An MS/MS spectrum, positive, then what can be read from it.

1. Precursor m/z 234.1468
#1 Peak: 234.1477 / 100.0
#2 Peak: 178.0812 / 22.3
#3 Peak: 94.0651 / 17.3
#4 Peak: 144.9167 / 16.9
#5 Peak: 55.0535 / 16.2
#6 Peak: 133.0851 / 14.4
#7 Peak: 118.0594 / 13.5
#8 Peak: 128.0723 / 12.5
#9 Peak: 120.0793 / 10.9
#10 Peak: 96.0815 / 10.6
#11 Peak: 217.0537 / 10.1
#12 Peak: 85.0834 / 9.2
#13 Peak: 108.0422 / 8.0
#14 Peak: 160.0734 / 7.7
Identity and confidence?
Fragments with one fitting formula: 96.0815 C6H10N+, 94.0651 C6H8N+, 55.0535 C4H7+.

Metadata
Species: Homo sapiens
Acquired on: 6545 Q-TOF LC/MS
Data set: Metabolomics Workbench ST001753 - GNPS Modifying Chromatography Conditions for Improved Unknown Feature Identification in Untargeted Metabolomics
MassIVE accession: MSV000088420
